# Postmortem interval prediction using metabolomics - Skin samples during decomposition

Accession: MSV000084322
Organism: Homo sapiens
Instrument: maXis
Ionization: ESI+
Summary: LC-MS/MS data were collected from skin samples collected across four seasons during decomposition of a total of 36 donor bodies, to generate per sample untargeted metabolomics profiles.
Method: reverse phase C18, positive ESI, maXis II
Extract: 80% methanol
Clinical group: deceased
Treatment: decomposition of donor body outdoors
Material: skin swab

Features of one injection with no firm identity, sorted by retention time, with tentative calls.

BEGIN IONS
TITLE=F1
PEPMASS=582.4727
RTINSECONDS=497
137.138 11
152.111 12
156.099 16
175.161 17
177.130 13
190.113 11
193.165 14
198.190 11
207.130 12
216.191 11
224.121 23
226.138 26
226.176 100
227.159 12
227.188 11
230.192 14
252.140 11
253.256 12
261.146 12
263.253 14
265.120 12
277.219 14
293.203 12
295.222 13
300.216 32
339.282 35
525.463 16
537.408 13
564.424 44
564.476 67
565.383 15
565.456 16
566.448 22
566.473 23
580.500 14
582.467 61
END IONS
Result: Best ion formula, uncertain: C34H64NO6+. This scan alone may not settle the call. Much of the strong signal is not assigned to this ion.

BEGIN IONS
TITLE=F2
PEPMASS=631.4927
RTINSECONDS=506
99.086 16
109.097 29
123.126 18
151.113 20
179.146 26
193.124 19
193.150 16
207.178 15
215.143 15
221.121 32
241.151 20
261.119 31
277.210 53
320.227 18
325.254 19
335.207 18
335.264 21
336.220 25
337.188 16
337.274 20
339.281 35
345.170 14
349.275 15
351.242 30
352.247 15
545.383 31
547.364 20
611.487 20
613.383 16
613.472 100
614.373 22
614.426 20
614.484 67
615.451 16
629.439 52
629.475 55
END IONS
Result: Precursor loses HF to 611.487.

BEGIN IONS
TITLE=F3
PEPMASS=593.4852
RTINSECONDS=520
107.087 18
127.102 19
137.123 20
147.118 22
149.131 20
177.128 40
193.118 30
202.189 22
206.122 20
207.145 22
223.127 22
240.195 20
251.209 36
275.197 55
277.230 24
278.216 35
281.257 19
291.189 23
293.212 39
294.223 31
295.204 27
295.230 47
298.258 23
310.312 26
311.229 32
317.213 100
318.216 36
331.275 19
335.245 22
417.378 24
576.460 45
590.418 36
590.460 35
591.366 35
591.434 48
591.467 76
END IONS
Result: Precursor loses NH3 to 576.460. Low-mass fragments fit 107.087 C8H11+.

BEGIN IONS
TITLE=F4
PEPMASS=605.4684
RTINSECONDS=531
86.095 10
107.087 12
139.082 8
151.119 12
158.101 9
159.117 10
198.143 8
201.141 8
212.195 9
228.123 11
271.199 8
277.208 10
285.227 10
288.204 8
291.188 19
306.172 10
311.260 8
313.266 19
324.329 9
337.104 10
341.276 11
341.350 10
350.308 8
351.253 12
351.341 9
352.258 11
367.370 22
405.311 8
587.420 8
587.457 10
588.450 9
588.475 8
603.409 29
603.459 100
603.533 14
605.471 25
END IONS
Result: Low-mass fragments fit 159.117 C12H15+, 107.087 C8H11+, 86.095 C5H12N+.

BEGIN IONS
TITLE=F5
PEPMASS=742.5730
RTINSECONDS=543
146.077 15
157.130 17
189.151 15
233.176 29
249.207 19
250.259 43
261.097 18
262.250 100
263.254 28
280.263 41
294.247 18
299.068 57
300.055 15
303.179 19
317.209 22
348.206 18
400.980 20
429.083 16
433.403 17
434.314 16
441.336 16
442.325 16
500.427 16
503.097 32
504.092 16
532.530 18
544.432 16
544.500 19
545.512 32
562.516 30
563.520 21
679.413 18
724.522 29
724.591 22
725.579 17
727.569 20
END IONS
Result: Best ion formula, uncertain: C42H80NO9+. This scan alone may not settle the call.

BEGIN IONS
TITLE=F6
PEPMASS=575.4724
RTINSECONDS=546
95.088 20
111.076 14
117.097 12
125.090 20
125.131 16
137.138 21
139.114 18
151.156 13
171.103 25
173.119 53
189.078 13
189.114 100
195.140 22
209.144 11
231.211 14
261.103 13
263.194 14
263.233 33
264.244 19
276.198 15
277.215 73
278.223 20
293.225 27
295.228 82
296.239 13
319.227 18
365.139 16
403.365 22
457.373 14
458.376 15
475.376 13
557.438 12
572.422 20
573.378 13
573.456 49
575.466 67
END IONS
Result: Not annotated.

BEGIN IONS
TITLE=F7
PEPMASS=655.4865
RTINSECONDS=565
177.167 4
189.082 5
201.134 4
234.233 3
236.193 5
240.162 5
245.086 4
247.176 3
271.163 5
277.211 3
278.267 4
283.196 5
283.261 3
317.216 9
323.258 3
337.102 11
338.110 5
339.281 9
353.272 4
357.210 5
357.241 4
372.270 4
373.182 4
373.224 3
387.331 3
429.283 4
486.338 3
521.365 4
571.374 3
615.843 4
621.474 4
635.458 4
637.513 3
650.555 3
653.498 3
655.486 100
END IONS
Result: Best ion formula, uncertain: C34H68N2NaO8+. Another ion of the same compound would help confirm this.
Assigned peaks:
  247.176 C13H24N2NaO+
  277.211 C13H29N2O4+
  283.261 C18H35O2+
  372.270 C18H39NNaO5+
  373.182 C16H30NaO8+
  387.331 C23H44N2NaO+
  655.486 C34H68N2NaO8+ (precursor)

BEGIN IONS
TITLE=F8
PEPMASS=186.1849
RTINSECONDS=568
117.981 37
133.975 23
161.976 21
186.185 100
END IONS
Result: Best ion formula, uncertain: C11H24NO+.

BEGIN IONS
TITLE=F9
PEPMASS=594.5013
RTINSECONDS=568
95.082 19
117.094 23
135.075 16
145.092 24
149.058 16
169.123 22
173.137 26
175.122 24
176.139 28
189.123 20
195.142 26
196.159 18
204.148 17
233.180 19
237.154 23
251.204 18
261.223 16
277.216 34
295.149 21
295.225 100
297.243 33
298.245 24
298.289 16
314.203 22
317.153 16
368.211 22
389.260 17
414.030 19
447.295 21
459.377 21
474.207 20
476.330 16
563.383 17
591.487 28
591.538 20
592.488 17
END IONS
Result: Best ion formula, uncertain: C36H68NO5+. This scan alone may not settle the call. Much of the strong signal is not assigned to this ion.

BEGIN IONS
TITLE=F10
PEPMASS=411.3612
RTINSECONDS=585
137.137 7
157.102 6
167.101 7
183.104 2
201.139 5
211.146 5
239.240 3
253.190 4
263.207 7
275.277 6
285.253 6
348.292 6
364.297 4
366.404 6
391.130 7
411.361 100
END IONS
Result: Best ion formula, uncertain: C29H47O+. This scan alone may not settle the call.

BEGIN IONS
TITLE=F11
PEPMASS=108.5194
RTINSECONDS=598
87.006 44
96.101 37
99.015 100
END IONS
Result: Likely inorganic or metal-containing ion. This scan alone may not settle the call.

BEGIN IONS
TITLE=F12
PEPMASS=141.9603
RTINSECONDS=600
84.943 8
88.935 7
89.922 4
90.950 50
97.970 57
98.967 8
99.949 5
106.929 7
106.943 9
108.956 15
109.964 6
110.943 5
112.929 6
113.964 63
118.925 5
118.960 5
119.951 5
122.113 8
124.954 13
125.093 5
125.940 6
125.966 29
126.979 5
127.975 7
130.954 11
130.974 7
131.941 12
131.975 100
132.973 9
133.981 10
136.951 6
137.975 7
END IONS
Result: Likely inorganic or metal-containing ion. This scan alone may not settle the call.
